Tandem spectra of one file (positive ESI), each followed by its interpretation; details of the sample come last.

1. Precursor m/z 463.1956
strong (>30%): 463.195 [C22H32NaO9+ (precursor)]
medium (5-30%): 347.111 [C16H20NaO7+ loss of C6H12O2] 461.254 461.287
weak (<5%): 97.101 [C7H13+] 99.043 105.034 [C7H5O+] 107.085 109.102 [C8H13+] 123.080 [C8H11O+] 125.098 [C8H13O+] 127.079 135.118 [C10H15+] 145.102 [C11H13+] 149.060 [C9H9O2+] 150.063 153.092 [C9H13O2+] 165.092 [C10H13O2+] 177.090 189.114 [C9H17O4+] 209.116 227.130 [C12H19O4+] 233.075 241.143 243.078 245.140 [C12H21O5+] 254.147 259.156 [C13H23O5+] 261.110 263.076 271.096 [C14H16NaO4+ loss of C8H16O5] 271.117 333.212 348.109 385.224 460.270
Interpretation: Ion C22H32NaO9+, likely [M+Na]+ of C22H32O9; structure open. A better scan would help confirm this. It comes off at 321 s.

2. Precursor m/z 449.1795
strong (>30%): 449.180 [C21H30NaO9+ (precursor)]
medium (5-30%): 97.102 [C7H13+] 121.103 [C9H13+] 125.097 [C8H13O+] 139.112 [C9H15O+] 171.100 185.116 189.112 [C9H17O4+] 203.127 [C10H19O4+] 227.127 241.143 245.138 259.154 333.094 [C15H18NaO7+ loss of C6H12O2] 447.235 447.275
weak (<5%): 81.070 [C6H9+] 93.071 [C7H9+] 107.083 135.081 [C9H11O+] 141.093 [C8H13O2+] 143.106 [C8H15O2+] 149.060 [C9H9O2+] 149.098 151.111 153.091 [C9H13O2+] 190.120 193.120 [C10H18NaO2+] 204.132 233.076 242.146 247.084 [C10H15O7+] 334.097 351.217 411.237 429.246
Interpretation: Ion formula probably C21H30NaO9+. A better scan would help confirm this. It comes off at 303 s.

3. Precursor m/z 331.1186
strong (>30%): 121.029 [C7H5O2+] 149.060 [C9H9O2+ loss of C9H10O4] 165.055 [C9H9O3+ loss of C9H10O3]
medium (5-30%): 105.034 [C7H5O+] 150.063
weak (<5%): 113.060 [C6H9O2+]
Interpretation: Ion C18H19O6+, likely [M+H]+ of C18H18O6; structure open. Class: Benzene and substituted derivatives. A better scan would help confirm this. It comes off at 309 s.
Chance of each structure for C18H18O6 [M+H]+: 0.15 O=C(OCCOCCOC(=O)c1ccc(O)cc1)c1ccccc1 (in silico); 0.06 O=C(OCCOCCOC(=O)c1ccccc1O)c1ccccc1 (in silico); 0.79 none of these

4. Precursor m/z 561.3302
strong (>30%): 111.082 [C7H11O+] 125.097 [C8H13O+] 157.086 [C8H13O3+] 171.103 [C9H15O3+] 175.098 [C8H15O4+] 189.113 [C9H17O4+] 213.112 [C11H17O4+] 227.129 [C12H19O4+] 245.139 [C12H21O5+] 355.212 [C19H31O6+] 373.222 [C19H33O7+ loss of C9H16O4] 387.239 [C20H35O7+ loss of C8H14O4] 543.318 [C28H47O10+ loss of H2O] 559.326
medium (5-30%): 83.085 [C6H11+] 97.102 [C7H13+] 123.083 129.092 [C7H13O2+] 139.076 [C8H11O2+] 139.113 [C9H15O+] 228.132 231.122 [C11H19O5+] 245.069 279.158 [C16H23O4+] 293.211 [C18H29O3+] 335.190 353.202 369.227 [C20H33O6+ loss of C8H16O5] 371.213 374.226 383.208 [C20H31O7+ loss of C8H18O4] 397.218 [C21H33O7+ loss of C7H16O4] 401.219 [C20H33O8+ loss of C8H16O3] 415.236 [C21H35O8+ loss of C7H14O3] 525.307 [C28H45O9+ loss of 2 H2O] 544.325
Interpretation: Ion formula probably C28H49O11+. It comes off at 332 s.

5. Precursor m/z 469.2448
strong (>30%): 233.077 [C11H14NaO4+] 261.110 [C13H18NaO4+] 469.243 [C22H38NaO9+ (precursor)]
medium (5-30%): 97.102 [C7H13+] 107.085 [C8H11+] 123.081 [C8H11O+] 125.097 [C8H13O+] 129.051 [C4H10NaO3+] 133.102 [C10H13+] 135.080 149.061 [C9H9O2+] 151.112 [C10H15O+] 161.097 [C11H13O+] 161.137 163.115 167.106 171.100 180.990 189.114 [C9H17O4+] 215.026 225.113 [C12H17O4+] 227.129 [C12H19O4+] 262.119 263.166 [C16H23O3+] 277.068 285.067 347.105 381.102 466.253 467.263
weak (<5%): 109.102 [C8H13+] 111.084 141.055 [C7H9O3+] 163.076 [C10H11O2+] 179.104 [C9H16NaO2+] 189.090
Interpretation: Ion formula probably C22H38NaO9+. It comes off at 306 s.

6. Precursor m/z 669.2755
strong (>30%): 609.255 669.276 [C30H46NaO15+ (precursor)]
medium (5-30%): 169.102 [C13H13+] 227.143 228.148 287.163 337.106 337.201 353.101 353.195 369.166 [C20H26NaO5+] 371.177 387.172 429.189 [C22H30NaO7+] 489.210 [C24H34NaO9+ loss of C6H12O6] 549.233 550.238 610.259
weak (<5%): 95.051 [C6H7O+] 261.101 309.148 347.186 354.106 354.196 490.212 611.257 667.351
Interpretation: Ion formula probably C30H46NaO15+. It comes off at 317 s.

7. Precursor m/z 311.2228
strong (>30%): 105.034 [C7H5O+] 149.060 [C9H9O2+ loss of C9H22O2]
medium (5-30%): 81.071 [C6H9+] 91.056 [C7H7+] 93.069 [C7H9+] 95.050 [C6H7O+] 95.087 [C7H11+] 105.070 [C8H9+] 107.087 [C8H11+] 109.065 [C7H9O+] 109.103 [C8H13+] 117.072 119.050 [C8H7O+ loss of C10H24O3] 121.067 [C8H9O+ loss of C10H22O3] 123.081 [C8H11O+ loss of C10H20O3] 125.096 [C8H13O+ loss of C10H18O3] 131.085 [C10H11+ loss of C8H20O4] 133.101 [C10H13+ loss of C8H18O4] 135.117 [C10H15+ loss of C8H16O4] 139.111 [C9H15O+ loss of C9H16O3] 147.117 [C11H15+ loss of C7H16O4] 149.096 [C10H13O+ loss of C8H18O3] 159.118 [C12H15+ loss of C6H16O4] 167.108 [C10H15O2+ loss of C8H16O2] 177.129 [C12H17O+ loss of C6H14O3] 275.195 291.200 309.201
weak (<5%): 111.082 [C7H11O+] 135.082 [C9H11O+ loss of C9H20O3] 157.104
Interpretation: Ion formula probably C18H31O4+. It comes off at 330 s.

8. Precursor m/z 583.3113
strong (>30%): 267.158 337.106 581.301 581.335 583.312 [C28H48NaO11+ (precursor)]
medium (5-30%): 89.061 [C4H9O2+] 125.096 [C8H13O+] 131.082 133.089 135.080 [C9H11O+] 149.098 [C10H13O+] 153.093 [C9H13O2+] 167.106 189.110 [C9H17O4+] 193.122 227.129 [C12H19O4+] 245.137 261.112 263.079 [C10H15O8+] 273.146 279.158 303.155 [C16H24NaO4+] 325.203 335.182 [C17H28NaO5+] 337.196 [C17H30NaO5+] 339.186 343.152 359.172 [C17H27O8+] 371.208 387.234 389.225 395.207 551.415 563.287 580.350 581.200
Interpretation: Ion C28H48NaO11+, likely [M+Na]+ of C28H48O11; structure open. A better scan would help confirm this. It comes off at 333 s.

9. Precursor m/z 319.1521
strong (>30%): 319.152 [C16H24NaO5+ (precursor)]
medium (5-30%): 93.068 95.086 [C7H11+] 97.100 [C7H13+] 105.034 [C7H5O+] 106.040 107.085 [C8H11+] 141.091 [C8H13O2+ loss of C8H11NaO3] 149.060 [C9H9O2+ loss of C7H15NaO3] 150.064 151.069 159.116 197.015 197.117 209.029 215.024 247.086 317.170
weak (<5%): 163.112 [C11H15O+ loss of C5H9NaO4] 284.174
Interpretation: Ion C16H24NaO5+, likely [M+Na]+ of C16H24O5; structure open. Class: Benzene and substituted derivatives. It comes off at 305 s.
Chance of each structure for C16H24O5 [M+Na]+: 0.13 2-[2-(2-propoxyethoxy)ethoxy]ethyl benzoate, CCCOCCOCCOCCOC(=O)c1ccccc1 (in silico); 0.08 2-[2-(2-hydroxypropoxy)propoxy]propyl benzoate, CC(O)COC(C)COC(C)COC(=O)c1ccccc1; 0.06 CC(CO)OCC(C)OCC(C)OC(=O)c1ccccc1; 0.05 2-[2-(2-propan-2-yloxyethoxy)ethoxy]ethyl benzoate, CC(C)OCCOCCOCCOC(=O)c1ccccc1; 0.68 none of these

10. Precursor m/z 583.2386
strong (>30%): 201.128 [C14H17O+] 463.196 523.217 583.239 [C26H40NaO13+ (precursor)]
medium (5-30%): 143.086 [C11H11+] 159.117 [C12H15+] 183.117 [C14H15+] 202.130 267.156 [C13H24NaO4+] 283.134 337.104 343.153 [C18H24NaO5+] 387.204 403.173 [C20H28NaO7+ loss of C6H12O6] 404.178 464.200 524.222 580.355 581.363
weak (<5%): 125.094 [C6H14NaO+] 131.087 [C10H11+] 139.076 [C8H11O2+] 149.060 [C9H9O2+] 157.101 [C12H13+] 223.110 261.109 [C13H18NaO4+] 261.150 [C16H21O3+] 321.168 338.109 347.188 [C20H27O5+] 367.181 525.220 581.262
Interpretation: Ion formula probably C26H40NaO13+. It comes off at 304 s.

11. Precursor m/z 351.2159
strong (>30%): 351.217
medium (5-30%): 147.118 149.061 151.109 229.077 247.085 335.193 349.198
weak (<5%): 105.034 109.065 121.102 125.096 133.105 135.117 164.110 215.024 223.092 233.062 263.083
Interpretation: Ion formula probably C20H31O5+. It comes off at 329 s.

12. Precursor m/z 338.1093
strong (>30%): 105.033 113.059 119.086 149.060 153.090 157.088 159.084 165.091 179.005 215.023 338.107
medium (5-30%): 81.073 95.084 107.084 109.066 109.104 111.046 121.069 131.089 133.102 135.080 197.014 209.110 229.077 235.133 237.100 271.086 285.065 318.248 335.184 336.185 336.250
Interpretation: Formula candidates: C16H20NO5S+ (score 0.09, explains 83%). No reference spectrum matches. It comes off at 310 s.

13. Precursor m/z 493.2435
strong (>30%): 249.110 493.242 [C24H38NaO9+ (precursor)]
medium (5-30%): 250.115 305.138 491.265 491.296
weak (<5%): 83.087 [C6H11+] 99.079 [C6H11O+] 107.087 [C8H11+] 109.065 [C7H9O+] 125.095 127.112 [C8H15O+] 139.076 [C8H11O2+] 147.081 [C10H11O+] 149.060 [C9H9O2+] 151.113 [C10H15O+] 155.107 [C9H15O2+] 159.118 [C12H15+] 161.097 [C11H13O+] 165.091 [C10H13O2+] 167.103 [C8H16NaO2+] 171.103 [C9H15O3+] 183.109 189.109 211.095 215.029 245.139 247.132 251.123 267.051 [C12H11O7+] 267.121 285.062 301.099 302.101 305.097 [C14H18NaO6+ loss of C10H20O3] 490.289
Interpretation: Ion C24H38NaO9+, likely [M+Na]+ of C24H38O9; structure open. A better scan would help confirm this. It comes off at 313 s.

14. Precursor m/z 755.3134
strong (>30%): 695.291 755.314 [C34H52NaO17+ (precursor)]
medium (5-30%): 253.158 313.180 575.251 635.271 636.274 696.295
weak (<5%): 131.087 [C10H11+] 195.117 254.162 373.197 385.194 389.222 395.185 455.207 515.226 576.258 697.301
Interpretation: Ion formula probably C34H52NaO17+. It comes off at 330 s.

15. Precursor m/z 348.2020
strong (>30%): 113.060 [C6H9O2+]
medium (5-30%): 95.084 [C7H11+] 105.036 107.086 [C8H11+] 109.101 [C8H13+] 114.064 121.029 [C7H5O2+] 123.081 [C8H11O+] 133.103 137.096 [C9H13O+] 149.061 [C9H9O2+ loss of C7H21NO5] 155.107 [C9H15O2+ loss of C7H15NO5] 165.055 [C9H9O3+ loss of C7H21NO4] 173.116 [C9H17O3+ loss of C7H13NO4]
weak (<5%): 197.015 215.024 293.211 346.208
Interpretation: [M+NH4]+ of C16H26O7, probably Tetraethylene glycol dimethacrylate, C=C(C)C(=O)OCCOCCOCCOCCOC(=O)C(=C)C. It comes off at 311 s.
Chance of each structure for C16H26O7 [M+NH4]+: 0.73 Tetraethylene glycol dimethacrylate, C=C(C)C(=O)OCCOCCOCCOCCOC(=O)C(=C)C; 0.27 none of these

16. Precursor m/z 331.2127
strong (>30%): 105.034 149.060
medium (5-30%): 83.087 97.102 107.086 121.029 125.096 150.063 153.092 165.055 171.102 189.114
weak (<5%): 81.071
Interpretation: Formula candidates: C17H31O6+ (score 0.71, explains 93%); C18H27N4O2+ (score 0.09, explains 93%). If right, neutral C17H30O6, [M+H]+. If C17H31O6+: main product ions: 189.114 C9H17O4+, 171.102 C9H15O3+, 165.055 C9H9O3+, 153.092 C9H13O2+, 149.060 C9H9O2+, 125.096 C8H13O+, 121.029 C7H5O2+, 107.086 C8H11+, 105.034 C7H5O+, 97.102 C7H13+, 83.087 C6H11+, 81.071 C6H9+. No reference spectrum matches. It comes off at 316 s.

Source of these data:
Species: Homo sapiens
Instrument: maXis
Preparation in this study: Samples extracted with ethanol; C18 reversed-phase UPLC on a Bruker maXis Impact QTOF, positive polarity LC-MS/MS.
Clinical group: healthy late preterm infant
Method: C18 RP-UPLC maXis Impact positive mode
Material: oral cavity swab
Accession: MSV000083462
